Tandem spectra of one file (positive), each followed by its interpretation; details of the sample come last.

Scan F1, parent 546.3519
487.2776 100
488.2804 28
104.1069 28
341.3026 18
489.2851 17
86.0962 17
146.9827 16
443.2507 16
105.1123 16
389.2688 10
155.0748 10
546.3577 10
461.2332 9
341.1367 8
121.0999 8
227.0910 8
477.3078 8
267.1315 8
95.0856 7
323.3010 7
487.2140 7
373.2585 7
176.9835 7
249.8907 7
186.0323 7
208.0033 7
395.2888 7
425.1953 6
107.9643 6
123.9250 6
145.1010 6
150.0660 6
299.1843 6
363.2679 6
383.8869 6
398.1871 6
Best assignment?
A weak lead: LPC 18:0, C26H54NO7P, [M+Na]+. Confidence 0.56. Elutes at 7.1 min.
Fragment ions: 86.0962: C5H12N+; 95.0856: C7H11+; 104.1069: C5H14NO+; 145.1010: C11H13+; 146.9827: C2H5NaO4P+; 389.2688: C24H37O4+ (C2H17NNaO3P lost); 487.2776: C23H45NaO7P+ (C3H9N lost); 546.3577: C26H54NNaO7P+ precursor

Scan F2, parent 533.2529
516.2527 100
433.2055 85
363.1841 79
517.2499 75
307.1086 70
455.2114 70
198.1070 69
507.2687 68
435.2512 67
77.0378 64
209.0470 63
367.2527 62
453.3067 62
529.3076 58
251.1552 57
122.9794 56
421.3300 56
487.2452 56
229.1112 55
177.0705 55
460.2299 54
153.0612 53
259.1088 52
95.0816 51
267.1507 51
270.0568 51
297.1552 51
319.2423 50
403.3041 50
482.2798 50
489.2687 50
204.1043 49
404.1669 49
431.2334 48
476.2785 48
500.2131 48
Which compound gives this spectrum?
Ion formula probably C33H33N4O3+. A better scan would help confirm this. Elutes at 8.3 min.

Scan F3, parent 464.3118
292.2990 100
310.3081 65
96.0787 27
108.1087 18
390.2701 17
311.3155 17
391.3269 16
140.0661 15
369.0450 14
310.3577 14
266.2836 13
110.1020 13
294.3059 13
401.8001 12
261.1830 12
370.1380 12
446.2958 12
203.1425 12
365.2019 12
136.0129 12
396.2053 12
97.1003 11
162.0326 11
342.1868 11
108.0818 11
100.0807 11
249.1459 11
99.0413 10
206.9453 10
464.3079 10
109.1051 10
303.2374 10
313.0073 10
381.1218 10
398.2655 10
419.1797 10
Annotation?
Composition C23H47NO6P+; not identified further. Elutes at 6.6 min.

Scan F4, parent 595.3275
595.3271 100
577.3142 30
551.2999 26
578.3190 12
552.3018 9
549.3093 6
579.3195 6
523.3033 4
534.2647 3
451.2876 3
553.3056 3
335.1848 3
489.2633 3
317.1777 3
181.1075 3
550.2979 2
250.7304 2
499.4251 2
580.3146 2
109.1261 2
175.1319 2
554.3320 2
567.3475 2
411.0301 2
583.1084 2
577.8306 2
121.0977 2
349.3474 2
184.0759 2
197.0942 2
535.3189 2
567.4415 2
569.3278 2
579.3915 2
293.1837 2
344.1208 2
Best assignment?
Ion formula probably C36H43N4O4+. Elutes at 7.5 min.

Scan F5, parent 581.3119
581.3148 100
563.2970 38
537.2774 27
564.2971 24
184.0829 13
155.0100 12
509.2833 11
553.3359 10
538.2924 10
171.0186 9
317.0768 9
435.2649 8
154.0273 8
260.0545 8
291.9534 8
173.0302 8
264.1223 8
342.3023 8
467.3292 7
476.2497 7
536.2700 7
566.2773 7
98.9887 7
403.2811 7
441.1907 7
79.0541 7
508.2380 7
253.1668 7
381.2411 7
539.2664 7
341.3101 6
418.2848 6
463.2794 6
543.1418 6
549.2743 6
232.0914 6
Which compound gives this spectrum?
Neutral losses: C3H6 to 539.2664. Small ions: 79.0541 C6H7+. Formula: undetermined. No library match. Elutes at 7.2 min.

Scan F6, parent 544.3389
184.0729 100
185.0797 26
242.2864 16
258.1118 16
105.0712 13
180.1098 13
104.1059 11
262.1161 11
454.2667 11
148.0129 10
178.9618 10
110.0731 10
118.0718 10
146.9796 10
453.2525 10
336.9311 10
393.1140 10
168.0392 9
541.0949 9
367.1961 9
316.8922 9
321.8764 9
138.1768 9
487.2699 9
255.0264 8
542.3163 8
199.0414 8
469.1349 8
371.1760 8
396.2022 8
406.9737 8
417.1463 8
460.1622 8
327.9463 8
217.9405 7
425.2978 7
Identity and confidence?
Likely formula C28H50NO7P ([M+H]+, ion C28H51NO7P+). Class: Glycerophospholipids. A better scan would help confirm this. Confidence 0.85. Elutes at 6.1 min.
Fragment ions: 178.9618: C3H2NO6P+•; 184.0729: C5H15NO4P+; 258.1118: C15H16NO3+

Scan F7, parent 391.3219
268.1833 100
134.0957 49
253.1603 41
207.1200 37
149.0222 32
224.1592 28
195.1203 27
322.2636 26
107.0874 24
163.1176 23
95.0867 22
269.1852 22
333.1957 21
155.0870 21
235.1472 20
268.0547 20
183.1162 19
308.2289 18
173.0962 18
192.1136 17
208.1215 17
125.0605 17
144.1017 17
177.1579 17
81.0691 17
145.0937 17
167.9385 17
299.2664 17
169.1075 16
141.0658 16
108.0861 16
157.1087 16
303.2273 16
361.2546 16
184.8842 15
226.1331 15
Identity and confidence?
Small ions: 169.1075 C7H13N4O+, 141.0658 C6H9N2O2+, 134.0957 C9H12N+, 125.0605 C7H9O2+, 81.0691 C6H9+. Formula: undetermined. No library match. Elutes at 9.8 min.

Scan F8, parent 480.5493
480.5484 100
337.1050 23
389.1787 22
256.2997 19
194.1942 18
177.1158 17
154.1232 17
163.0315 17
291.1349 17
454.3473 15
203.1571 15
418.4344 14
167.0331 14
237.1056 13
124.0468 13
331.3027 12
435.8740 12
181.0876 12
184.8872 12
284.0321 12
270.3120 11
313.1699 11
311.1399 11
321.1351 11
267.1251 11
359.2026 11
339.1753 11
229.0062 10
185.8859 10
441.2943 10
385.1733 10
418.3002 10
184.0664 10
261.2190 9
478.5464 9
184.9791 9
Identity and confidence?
Ion formula probably C33H70N+. Much of the strong signal is not assigned to this ion. Elutes at 9.4 min.

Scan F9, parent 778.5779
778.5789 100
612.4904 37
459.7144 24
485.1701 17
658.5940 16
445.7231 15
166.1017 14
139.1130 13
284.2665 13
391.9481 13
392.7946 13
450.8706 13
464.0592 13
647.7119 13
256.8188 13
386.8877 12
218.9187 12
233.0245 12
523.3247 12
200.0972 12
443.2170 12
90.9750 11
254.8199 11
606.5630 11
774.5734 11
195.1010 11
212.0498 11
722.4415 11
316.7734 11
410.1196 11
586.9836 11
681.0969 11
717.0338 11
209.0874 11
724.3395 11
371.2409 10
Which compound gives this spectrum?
Ion formula probably C43H81NNaO9+. Another ion of the same compound would help confirm this. Elutes at 10.4 min.

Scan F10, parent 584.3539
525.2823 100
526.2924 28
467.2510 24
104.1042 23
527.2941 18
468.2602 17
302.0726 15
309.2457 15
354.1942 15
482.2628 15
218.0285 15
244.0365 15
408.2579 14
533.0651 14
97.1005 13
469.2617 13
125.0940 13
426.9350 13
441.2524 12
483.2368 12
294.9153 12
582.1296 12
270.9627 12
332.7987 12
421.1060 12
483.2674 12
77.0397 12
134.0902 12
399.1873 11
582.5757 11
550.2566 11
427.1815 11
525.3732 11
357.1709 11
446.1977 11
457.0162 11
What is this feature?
Neutral losses: C3H9N to 525.2823. Small ions: 97.1005 C7H13+. Formula: undetermined. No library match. Elutes at 6.0 min.

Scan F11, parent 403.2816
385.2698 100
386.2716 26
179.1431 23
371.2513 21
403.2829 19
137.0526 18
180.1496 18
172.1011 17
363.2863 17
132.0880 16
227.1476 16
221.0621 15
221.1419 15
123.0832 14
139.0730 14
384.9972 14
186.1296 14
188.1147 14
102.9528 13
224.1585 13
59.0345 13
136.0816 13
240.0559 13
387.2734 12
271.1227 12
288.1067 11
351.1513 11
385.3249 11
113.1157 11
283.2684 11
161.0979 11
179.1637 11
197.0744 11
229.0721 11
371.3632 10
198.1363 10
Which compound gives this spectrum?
Ion formula probably C23H40NaO4+. A better scan would help confirm this. Much of the strong signal is not assigned to this ion. Elutes at 7.9 min.

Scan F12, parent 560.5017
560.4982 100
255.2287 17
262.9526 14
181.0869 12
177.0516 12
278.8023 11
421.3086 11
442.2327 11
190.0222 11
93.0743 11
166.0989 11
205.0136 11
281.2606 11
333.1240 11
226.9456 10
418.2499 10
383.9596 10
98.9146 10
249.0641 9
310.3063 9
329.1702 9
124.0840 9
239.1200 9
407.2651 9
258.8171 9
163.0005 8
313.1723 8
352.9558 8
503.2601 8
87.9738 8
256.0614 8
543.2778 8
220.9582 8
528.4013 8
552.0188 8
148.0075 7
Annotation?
Composition C34H67NNaO3+; not identified further. Another ion of the same compound would help confirm this. Elutes at 11.1 min.

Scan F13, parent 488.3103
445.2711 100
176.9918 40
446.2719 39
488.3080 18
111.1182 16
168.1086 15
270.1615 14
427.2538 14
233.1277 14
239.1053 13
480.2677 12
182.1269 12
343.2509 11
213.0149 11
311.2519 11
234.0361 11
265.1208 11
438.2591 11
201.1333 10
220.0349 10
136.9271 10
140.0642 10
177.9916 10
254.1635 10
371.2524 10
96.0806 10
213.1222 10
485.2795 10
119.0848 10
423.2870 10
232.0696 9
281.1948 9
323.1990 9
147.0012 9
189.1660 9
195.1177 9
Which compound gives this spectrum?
Ion formula probably C23H48NNaO6P+. Class: Glycerophospholipids. Confidence 0.82. Elutes at 7.0 min.
Fragment ions: 96.0806: C6H10N+; 119.0848: C9H11+; 176.9918: C3H7NaO5P+; 195.1177: C15H15+; 220.0349: C5H12NNaO5P+; 233.1277: C9H23NaO3P+; 423.2870: C21H44O6P+ (C2H4NNa lost); 445.2711: C21H43NaO6P+ (C2H5N lost); 488.3080: C23H48NNaO6P+ precursor

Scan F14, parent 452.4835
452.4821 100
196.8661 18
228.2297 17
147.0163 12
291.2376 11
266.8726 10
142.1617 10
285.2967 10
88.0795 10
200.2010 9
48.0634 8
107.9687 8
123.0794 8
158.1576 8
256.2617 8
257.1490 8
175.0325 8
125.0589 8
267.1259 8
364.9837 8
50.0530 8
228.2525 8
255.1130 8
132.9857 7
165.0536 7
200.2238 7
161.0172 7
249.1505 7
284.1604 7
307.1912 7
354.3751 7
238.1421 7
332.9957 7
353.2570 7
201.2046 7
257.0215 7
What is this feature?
Ion formula probably C30H62NO+. A better scan would help confirm this. Elutes at 11.9 min.

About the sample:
Organism listed for the study: Porites
MS platform: maXis
Sample metadata: method: maXis QTOF
Project: Coral Interface Metabolomics
Keywords: Coral
Repository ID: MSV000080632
